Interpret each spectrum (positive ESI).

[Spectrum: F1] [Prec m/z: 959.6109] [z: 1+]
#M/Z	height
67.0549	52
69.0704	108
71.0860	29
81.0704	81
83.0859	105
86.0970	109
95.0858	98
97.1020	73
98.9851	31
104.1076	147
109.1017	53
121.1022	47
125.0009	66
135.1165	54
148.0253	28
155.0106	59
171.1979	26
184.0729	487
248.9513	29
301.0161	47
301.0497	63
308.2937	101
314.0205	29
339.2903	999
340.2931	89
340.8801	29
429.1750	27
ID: By mass alone: 135.1165 C10H15+, 109.1017 C8H13+, 104.1076 C5H14NO+, 97.1020 C7H13+, 95.0858 C7H11+, 86.0970 C5H12N+, 83.0859 C6H11+, 81.0704 C6H9+, 69.0704 C5H9+, 67.0549 C5H7+.

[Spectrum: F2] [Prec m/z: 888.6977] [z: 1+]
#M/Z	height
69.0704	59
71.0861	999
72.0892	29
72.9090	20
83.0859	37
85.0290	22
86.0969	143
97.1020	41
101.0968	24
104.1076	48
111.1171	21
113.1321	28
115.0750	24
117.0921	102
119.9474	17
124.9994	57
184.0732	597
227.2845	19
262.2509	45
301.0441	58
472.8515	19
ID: By mass alone: 86.0969 C5H12N+, 71.0861 C5H11+, 69.0704 C5H9+.

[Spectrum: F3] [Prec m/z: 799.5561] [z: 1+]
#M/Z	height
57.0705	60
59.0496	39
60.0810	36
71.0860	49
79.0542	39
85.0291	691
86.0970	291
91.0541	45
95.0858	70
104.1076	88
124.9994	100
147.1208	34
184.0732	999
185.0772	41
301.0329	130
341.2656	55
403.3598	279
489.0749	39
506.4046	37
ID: By mass alone: 104.1076 C5H14NO+, 95.0858 C7H11+, 86.0970 C5H12N+, 85.0291 C4H5O2+, 57.0705 C4H9+.

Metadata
Species named by the depositors: Rattus norvegicus
MS platform: Thermo Q Exactive HF-X Orbitrap
Method: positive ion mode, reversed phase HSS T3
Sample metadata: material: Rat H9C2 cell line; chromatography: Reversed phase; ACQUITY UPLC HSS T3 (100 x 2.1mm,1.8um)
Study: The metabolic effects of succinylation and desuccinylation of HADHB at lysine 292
